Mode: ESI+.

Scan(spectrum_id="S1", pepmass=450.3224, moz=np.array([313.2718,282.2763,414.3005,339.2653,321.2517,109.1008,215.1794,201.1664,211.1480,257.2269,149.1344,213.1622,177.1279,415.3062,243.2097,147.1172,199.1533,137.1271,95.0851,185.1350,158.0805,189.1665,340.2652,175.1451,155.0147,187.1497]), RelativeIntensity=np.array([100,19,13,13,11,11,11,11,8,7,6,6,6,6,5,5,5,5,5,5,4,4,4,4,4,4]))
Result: [M+H]+ of C26H43NO5; best candidate, uncertain: glycodeoxycholic acid, CC(CCC(=O)NCC(=O)O)C1CCC2C3CCC4CC(O)CCC4(C)C3CC(O)C12C. Likely class: Steroids and steroid derivatives. Observed at 352 s.
Annotated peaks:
95.0851 C7H11+
109.1008 C8H13+
147.1172 C11H15+
158.0805 C7H12NO3+
177.1279 C12H17O+
211.1480 C16H19+
213.1622 C16H21+
215.1794 C16H23+
243.2097 C18H27+
257.2269 C19H29+
282.2763 C18H36NO+
313.2718 C19H37O3+
339.2653 C24H35O+
340.2652 C23H34NO+
414.3005 C26H40NO3+ loss of 2 H2O
Candidates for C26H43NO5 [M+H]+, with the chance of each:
glycodeoxycholic acid, CC(CCC(=O)NCC(=O)O)C1CCC2C3CCC4CC(O)CCC4(C)C3CC(O)C12C (0.56)
Glycoursodeoxycholic acid, CC(CCC(=O)NCC(=O)O)C1CCC2C3C(O)CC4CC(O)CCC4(C)C3CCC12C (0.06)
something else (0.38)

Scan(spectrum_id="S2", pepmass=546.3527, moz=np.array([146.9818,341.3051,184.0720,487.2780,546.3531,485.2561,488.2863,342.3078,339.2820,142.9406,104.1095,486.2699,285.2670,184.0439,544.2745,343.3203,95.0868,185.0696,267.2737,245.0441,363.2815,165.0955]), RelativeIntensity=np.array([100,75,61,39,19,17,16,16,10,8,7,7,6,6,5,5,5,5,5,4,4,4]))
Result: Likely the lipid LPC 18:0 (C26H54NO7P, [M+Na]+). Observed at 379 s.
Annotated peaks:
95.0868 C7H11+
341.3051 C21H41O3+
343.3203 C21H43O3+
487.2780 C23H45NaO7P+ loss of C3H9N
546.3531 C26H54NNaO7P+ (precursor)

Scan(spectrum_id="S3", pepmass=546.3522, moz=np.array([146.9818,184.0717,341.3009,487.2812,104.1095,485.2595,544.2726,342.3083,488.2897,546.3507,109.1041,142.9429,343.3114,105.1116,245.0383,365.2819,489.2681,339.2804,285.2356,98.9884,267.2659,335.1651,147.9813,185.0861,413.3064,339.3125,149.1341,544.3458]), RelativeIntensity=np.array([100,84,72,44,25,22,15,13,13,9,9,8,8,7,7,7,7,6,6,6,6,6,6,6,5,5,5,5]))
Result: Likely the lipid LPC 18:0 (C26H54NO7P, [M+Na]+). Observed at 380 s.
Annotated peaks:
267.2659 C18H35O+
487.2812 C23H45NaO7P+ loss of C3H9N
546.3507 C26H54NNaO7P+ (precursor)

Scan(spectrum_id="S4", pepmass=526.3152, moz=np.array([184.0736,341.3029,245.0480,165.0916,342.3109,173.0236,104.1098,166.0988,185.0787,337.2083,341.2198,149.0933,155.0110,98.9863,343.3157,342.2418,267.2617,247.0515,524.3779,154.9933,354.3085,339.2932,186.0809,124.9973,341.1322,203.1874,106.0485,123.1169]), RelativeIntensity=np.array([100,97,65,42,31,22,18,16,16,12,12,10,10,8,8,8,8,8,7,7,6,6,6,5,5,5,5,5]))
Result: A weak lead: LPS 18:0, C24H48NO9P, [M+H]+. This scan alone may not settle the call. Observed at 409 s.
Annotated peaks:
106.0485 C3H8NO3+
123.1169 C9H15+
155.0110 C3H8O5P+
165.0916 C10H13O2+
184.0736 C5H15NO4P+
341.3029 C21H41O3+

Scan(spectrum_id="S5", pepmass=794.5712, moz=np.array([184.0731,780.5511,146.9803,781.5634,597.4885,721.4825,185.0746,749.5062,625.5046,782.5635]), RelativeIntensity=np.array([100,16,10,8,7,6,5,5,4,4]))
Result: Ion formula probably C45H81NO8P+. Observed at 416 s.
Annotated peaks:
184.0731 C5H15NO4P+
721.4825 C41H70O8P+ loss of C4H11N
749.5062 C43H74O8P+ loss of C2H7N
780.5511 C44H79NO8P+ loss of CH2

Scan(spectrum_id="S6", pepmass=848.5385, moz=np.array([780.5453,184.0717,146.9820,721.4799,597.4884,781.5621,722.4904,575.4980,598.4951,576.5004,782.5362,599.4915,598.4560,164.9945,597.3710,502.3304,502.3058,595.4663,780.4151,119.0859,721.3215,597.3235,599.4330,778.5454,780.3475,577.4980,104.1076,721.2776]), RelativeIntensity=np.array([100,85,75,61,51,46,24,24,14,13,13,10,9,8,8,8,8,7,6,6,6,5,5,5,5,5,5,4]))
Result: Ion formula probably C45H80NNaO10P+. This ion alone may not settle the call. Observed at 419 s.
Annotated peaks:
104.1076 C5H14NO+
119.0859 C9H11+
597.3235 C31H50O9P+

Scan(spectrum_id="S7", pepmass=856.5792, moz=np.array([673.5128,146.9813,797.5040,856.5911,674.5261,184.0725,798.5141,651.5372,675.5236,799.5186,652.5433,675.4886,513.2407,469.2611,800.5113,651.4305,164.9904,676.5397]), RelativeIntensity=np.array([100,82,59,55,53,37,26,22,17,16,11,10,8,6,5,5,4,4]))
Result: A weak lead: PC 40:6, C48H84NO8P, [M+Na]+. This scan alone may not settle the call. Observed at 472 s.
Annotated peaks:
651.4305 C35H65NaO7P+
797.5040 C45H75NaO8P+ loss of C3H9N
799.5186 C45H77NaO8P+ loss of C3H7N
856.5911 C48H84NNaO8P+ (precursor)

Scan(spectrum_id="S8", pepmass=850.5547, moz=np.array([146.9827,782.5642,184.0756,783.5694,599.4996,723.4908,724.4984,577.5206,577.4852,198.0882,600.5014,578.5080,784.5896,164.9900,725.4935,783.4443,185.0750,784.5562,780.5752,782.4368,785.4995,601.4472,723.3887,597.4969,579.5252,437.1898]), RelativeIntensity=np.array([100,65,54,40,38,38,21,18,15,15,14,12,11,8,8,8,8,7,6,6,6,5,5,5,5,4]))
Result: Ion formula probably C45H82NNaO10P+. This ion alone may not settle the call. Observed at 509 s.
Annotated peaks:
184.0756 C12H10NO+

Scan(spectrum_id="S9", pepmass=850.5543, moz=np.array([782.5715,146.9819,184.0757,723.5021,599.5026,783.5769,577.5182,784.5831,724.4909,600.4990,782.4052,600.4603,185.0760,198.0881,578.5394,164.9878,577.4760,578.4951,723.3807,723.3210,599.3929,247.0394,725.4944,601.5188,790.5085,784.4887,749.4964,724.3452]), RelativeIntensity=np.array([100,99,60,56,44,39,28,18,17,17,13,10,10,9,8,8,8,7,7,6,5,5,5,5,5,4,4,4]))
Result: Ion formula probably C45H82NNaO10P+. This ion alone may not settle the call. Observed at 512 s.
Annotated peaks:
184.0757 C12H10NO+

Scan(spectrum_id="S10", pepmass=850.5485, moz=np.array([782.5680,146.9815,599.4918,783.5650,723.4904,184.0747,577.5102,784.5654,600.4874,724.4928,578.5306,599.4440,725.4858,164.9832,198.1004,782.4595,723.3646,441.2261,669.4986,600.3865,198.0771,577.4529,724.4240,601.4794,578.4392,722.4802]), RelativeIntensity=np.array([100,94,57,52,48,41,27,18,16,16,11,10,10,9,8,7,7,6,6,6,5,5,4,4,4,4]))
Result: Ion formula probably C45H82NNaO10P+. This ion alone may not settle the call. Observed at 531 s.
Annotated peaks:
198.0771 C9H12NO4+

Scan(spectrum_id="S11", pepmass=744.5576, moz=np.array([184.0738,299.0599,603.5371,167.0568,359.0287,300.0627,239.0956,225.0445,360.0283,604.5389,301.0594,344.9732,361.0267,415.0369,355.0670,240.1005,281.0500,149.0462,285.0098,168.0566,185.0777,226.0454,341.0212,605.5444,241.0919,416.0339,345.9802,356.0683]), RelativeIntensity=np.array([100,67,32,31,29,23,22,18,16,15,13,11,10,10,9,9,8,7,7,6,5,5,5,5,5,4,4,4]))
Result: Likely siloxane background ion. Observed at 537 s.

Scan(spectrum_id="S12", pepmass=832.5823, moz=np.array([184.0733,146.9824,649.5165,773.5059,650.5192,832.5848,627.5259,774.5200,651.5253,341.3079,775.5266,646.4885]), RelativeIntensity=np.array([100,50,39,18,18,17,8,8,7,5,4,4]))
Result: Ion formula probably C46H84NNaO8P+. Observed at 540 s.
Annotated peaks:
646.4885 C37H70NNaO4P+
773.5059 C43H75NaO8P+ loss of C3H9N
775.5266 C43H77NaO8P+ loss of C3H7N
832.5848 C46H84NNaO8P+ (precursor)

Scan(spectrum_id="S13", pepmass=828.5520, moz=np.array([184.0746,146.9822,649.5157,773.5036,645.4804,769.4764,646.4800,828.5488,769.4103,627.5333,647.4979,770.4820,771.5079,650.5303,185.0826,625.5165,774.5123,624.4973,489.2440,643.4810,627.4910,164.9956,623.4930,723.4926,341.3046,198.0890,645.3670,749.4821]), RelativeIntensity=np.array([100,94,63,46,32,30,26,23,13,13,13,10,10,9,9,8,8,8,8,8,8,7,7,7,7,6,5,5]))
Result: Ion formula probably C46H80NNaO8P+. Observed at 541 s.
Annotated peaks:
341.3046 C21H41O3+
769.4764 C43H71NaO8P+ loss of C3H9N
828.5488 C46H80NNaO8P+ (precursor)

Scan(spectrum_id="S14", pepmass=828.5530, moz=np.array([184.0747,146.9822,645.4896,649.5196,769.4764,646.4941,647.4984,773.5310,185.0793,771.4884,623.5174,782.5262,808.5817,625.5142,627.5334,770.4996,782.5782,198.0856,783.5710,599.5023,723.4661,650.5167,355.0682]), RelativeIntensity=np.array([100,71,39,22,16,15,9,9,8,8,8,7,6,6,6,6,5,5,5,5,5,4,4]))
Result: Ion formula probably C48H79NO8P+. Observed at 552 s.
Annotated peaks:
599.5023 C39H67O4+
627.5334 C41H71O4+
769.4764 C45H70O8P+ loss of C3H9N
771.4884 C45H72O8P+ loss of C3H7N

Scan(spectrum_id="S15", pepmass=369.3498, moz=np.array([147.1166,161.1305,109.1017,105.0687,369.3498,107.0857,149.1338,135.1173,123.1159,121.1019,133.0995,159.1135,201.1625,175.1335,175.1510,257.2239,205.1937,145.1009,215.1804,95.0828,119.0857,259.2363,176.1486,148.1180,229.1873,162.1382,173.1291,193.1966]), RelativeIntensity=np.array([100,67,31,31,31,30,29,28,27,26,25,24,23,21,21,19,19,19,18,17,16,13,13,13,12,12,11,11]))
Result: [M+H-2H2O]+ of C27H48O2; a weak lead is 5beta-cholestane-3alpha,7alpha-diol, CC(C)CCCC(C)C1CCC2C3C(O)CC4CC(O)CCC4(C)C3CCC12C or something close to it. Likely class: Steroids and steroid derivatives. Observed at 556 s.
Annotated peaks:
105.0687 C8H9+
107.0857 C8H11+
109.1017 C8H13+
119.0857 C9H11+
121.1019 C9H13+
123.1159 C9H15+
133.0995 C10H13+
135.1173 C10H15+
145.1009 C11H13+
147.1166 C11H15+
149.1338 C11H17+
193.1966 C14H25+
201.1625 C15H21+
205.1937 C15H25+
215.1804 C16H23+
257.2239 C19H29+
369.3498 C27H45+ (precursor)
Candidates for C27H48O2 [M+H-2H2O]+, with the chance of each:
5-beta-cholestan-3-beta,6-beta-diol, CC(C)CCCC(C)C1CCC2C3CC(O)C4CC(O)CCC4(C)C3CCC12C (0.13)
CC(C)CCCC(C)C1CCC2C3CCC4CC(O)CC(O)C4(C)C3CCC12C (0.06)
5beta-cholestane-3alpha,7alpha-diol, CC(C)CCCC(C)C1CCC2C3C(O)CC4CC(O)CCC4(C)C3CCC12C (0.05)
5alpha-Hydroxycholesterol, CC(C)CCCC(C)C1CCC2C3CCC4(O)CC(O)CCC4(C)C3CCC12C (0.05)
something else (0.71)

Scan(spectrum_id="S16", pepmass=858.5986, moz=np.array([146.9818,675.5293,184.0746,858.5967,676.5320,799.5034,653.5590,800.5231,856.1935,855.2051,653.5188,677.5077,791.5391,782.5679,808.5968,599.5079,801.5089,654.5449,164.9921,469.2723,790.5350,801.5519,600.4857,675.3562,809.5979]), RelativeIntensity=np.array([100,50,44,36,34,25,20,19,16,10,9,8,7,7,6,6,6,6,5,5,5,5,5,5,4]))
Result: Likely the lipid PC 40:5 (C48H86NO8P, [M+Na]+). This scan alone may not settle the call. Observed at 558 s.
Annotated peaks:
164.9921 C2H7NaO5P+
790.5350 C43H78NNaO8P+ loss of C5H8
800.5231 C44H76NNaO8P+ loss of C4H10
809.5979 C47H86O8P+ loss of CNNa
858.5967 C48H86NNaO8P+ (precursor)

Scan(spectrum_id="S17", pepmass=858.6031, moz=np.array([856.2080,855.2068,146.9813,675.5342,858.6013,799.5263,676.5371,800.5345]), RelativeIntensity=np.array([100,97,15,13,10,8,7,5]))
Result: Ion formula probably C48H86NNaO8P+. This scan alone may not settle the call. Some main peaks are unassigned, so the spectrum may be mixed. Observed at 559 s.

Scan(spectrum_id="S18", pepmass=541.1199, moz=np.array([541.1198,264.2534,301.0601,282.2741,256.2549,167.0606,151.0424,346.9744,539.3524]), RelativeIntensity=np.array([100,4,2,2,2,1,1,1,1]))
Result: Likely siloxane background ion. This scan alone may not settle the call. Observed at 560 s.

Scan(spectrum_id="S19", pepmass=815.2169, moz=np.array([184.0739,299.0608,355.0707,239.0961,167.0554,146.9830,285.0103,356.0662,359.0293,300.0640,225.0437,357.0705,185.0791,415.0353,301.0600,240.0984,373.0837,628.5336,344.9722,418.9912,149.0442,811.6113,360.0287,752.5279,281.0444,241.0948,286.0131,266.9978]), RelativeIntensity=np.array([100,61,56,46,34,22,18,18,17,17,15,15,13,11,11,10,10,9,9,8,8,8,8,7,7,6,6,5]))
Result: Likely siloxane background ion. This scan alone may not settle the call. Observed at 562 s.

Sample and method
Source given for the study: animalia
Instrument: maXis
Preparation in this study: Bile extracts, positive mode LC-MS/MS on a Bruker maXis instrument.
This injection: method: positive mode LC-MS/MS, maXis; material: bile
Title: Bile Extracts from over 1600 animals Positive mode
